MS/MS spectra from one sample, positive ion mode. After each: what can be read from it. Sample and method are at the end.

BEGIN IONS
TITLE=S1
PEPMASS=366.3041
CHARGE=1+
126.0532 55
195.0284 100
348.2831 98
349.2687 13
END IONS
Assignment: Ion formula probably C22H40NO3+. RT 3.1 min.

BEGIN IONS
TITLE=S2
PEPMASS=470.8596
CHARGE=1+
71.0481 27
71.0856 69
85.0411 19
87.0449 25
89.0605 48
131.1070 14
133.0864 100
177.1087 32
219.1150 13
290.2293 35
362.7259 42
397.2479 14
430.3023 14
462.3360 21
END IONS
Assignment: By mass alone: 133.0864 C6H13O3+, 131.1070 C7H15O2+, 89.0605 C4H9O2+, 87.0449 C4H7O2+, 71.0856 C5H11+. Commonly read as 133.0864 (polyethylene glycol unit), 89.0605 (polyethylene glycol unit), though other structures fit. Formula: undetermined. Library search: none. RT 3.2 min.

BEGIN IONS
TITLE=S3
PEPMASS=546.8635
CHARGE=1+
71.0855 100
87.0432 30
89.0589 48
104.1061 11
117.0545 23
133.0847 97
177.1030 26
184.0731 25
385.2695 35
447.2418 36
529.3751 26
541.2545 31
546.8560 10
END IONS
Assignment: By mass alone: 117.0545 C5H9O3+, 104.1061 C5H14NO+, 89.0589 C4H9O2+, 87.0432 C4H7O2+, 71.0855 C5H11+. Commonly read as 89.0589 (polyethylene glycol unit), though other structures fit. Formula: undetermined. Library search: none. RT 3.3 min.

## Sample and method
MS platform: 6560 Q-TOF LC/MS
Preparation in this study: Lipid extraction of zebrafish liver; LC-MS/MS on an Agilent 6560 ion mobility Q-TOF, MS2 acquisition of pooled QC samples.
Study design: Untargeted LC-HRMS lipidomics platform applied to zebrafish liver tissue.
Sample: run type: pooled QC
Study: Lipidomics of zebrafish liver tissues
MassIVE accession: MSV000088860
